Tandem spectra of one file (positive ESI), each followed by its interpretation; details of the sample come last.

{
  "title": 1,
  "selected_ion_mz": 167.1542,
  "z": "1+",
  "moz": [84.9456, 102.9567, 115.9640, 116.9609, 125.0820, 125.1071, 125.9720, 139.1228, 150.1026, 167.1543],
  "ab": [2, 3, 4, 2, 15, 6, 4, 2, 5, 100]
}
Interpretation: Mass differences fit C2H4 to 139.1228, C3H6 to 125.1071. Low-mass fragments fit 139.1228 C8H15N2+, 125.1071 C7H13N2+. RT = 14.1 min

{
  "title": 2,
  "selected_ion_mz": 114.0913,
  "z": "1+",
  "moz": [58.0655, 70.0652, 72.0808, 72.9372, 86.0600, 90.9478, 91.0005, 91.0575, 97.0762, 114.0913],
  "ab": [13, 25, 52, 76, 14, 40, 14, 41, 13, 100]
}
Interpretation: Ion formula C6H12NO+; adduct and structure open. RT = 14.3 min

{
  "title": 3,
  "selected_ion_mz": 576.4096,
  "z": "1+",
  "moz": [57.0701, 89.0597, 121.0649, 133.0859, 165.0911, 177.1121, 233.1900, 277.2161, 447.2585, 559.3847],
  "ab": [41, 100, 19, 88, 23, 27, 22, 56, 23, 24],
  "annotation": ["C4H9+", "C4H9O2+", "C8H9O+", "C6H13O3+", "C10H13O2+", "C8H17O4+", "C16H25O+", "C18H29O2+", "C22H39O9+", "C30H55O9+ (NH3 lost)"]
}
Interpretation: [M+NH4]+ of C30H54O9; best candidate, uncertain: Anapoe-X-114, CC(C)(C)CC(C)(C)c1ccc(OCCOCCOCCOCCOCCOCCOCCOCCO)cc1. RT = 14.7 min.
Candidates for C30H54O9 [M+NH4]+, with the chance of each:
- 0.53 Anapoe-X-114, CC(C)(C)CC(C)(C)c1ccc(OCCOCCOCCOCCOCCOCCOCCOCCO)cc1
- 0.11 CCCCCCCCc1ccc(OCCOCCOCCOCCOCCOCCOCCOCCO)cc1
- 0.36 none of these

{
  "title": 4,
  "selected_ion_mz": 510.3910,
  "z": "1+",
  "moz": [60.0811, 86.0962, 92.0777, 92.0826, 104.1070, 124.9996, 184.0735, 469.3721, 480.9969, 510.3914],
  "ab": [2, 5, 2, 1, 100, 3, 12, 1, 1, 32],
  "annotation": ["", "C5H12N+", "", "", "C5H14NO+", "", "C5H15NO4P+", "", "", "precursor"]
}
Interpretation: Likely the lipid LPC O-18:0 (C26H56NO6P, [M+H]+). RT = 15.9 min

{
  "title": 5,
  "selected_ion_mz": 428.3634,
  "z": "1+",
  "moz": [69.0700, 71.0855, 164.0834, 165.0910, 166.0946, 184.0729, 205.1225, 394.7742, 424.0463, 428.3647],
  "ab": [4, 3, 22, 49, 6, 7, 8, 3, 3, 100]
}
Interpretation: Low-mass fragments fit 71.0855 C5H11+, 69.0700 C5H9+. RT = 16.7 min

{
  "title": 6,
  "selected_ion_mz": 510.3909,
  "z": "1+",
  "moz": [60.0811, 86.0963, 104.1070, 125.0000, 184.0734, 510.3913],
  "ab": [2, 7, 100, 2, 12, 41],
  "annotation": ["", "C5H12N+", "C5H14NO+", "", "C5H15NO4P+", "precursor"]
}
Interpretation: Likely the lipid LPC O-18:0 (C26H56NO6P, [M+H]+). RT = 17.0 min

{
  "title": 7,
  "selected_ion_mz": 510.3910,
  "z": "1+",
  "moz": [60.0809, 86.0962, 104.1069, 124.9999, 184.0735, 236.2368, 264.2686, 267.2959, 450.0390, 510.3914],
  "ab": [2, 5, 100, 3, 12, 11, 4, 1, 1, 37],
  "annotation": ["", "C5H12N+", "C5H14NO+", "", "C5H15NO4P+", "C16H30N+", "C18H34N+", "", "", "precursor"]
}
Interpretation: Likely the lipid LPC O-18:0 (C26H56NO6P, [M+H]+). RT = 17.5 min

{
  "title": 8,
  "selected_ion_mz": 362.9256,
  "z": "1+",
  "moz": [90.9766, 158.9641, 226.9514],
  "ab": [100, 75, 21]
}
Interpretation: Reads as inorganic or metal-containing ion. RT = 18.0 min

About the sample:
Organism: Homo sapiens
Method: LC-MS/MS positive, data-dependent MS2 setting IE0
Material: breast milk
Project: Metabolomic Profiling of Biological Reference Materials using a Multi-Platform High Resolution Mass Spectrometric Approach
